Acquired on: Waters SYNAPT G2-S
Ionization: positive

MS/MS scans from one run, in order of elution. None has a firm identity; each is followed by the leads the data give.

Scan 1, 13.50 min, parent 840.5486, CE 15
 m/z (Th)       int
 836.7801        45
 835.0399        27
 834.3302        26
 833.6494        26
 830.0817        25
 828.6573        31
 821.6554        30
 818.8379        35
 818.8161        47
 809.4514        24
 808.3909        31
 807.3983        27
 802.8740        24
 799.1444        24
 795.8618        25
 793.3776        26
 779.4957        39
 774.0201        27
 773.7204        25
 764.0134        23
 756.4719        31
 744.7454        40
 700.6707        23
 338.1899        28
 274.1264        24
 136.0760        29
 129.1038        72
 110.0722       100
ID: Fragments with one fitting formula: 136.0760 C8H10NO+, 110.0722 C5H8N3+. Commonly read as 136.0760 (tyrosine immonium), 110.0722 (histidine immonium), though other structures fit. No formula scored well. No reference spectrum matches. The spectrum may be mixed.

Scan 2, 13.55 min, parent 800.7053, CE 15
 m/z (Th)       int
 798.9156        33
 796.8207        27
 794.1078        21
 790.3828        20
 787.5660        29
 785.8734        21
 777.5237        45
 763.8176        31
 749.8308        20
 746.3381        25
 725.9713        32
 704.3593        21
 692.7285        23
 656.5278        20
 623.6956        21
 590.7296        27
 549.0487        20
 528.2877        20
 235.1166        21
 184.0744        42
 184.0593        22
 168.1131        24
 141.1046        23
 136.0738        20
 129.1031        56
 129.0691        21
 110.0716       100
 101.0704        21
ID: Fragments with one fitting formula: 129.1031 C6H13N2O+, 110.0716 C5H8N3+. Commonly read as 110.0716 (histidine immonium), though other structures fit. No formula scored well. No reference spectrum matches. The spectrum may be mixed.

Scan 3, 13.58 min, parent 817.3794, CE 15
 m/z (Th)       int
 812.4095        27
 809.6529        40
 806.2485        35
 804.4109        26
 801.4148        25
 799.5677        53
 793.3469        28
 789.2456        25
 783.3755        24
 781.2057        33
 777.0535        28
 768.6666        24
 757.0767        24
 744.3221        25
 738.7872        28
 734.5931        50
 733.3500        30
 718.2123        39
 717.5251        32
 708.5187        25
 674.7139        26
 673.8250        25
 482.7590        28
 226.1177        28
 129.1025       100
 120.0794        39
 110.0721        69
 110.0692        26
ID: Fragments with one fitting formula: 129.1025 C6H13N2O+, 110.0721 C5H8N3+. Commonly read as 110.0721 (histidine immonium), though other structures fit. No formula scored well. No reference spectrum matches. The spectrum may be mixed.
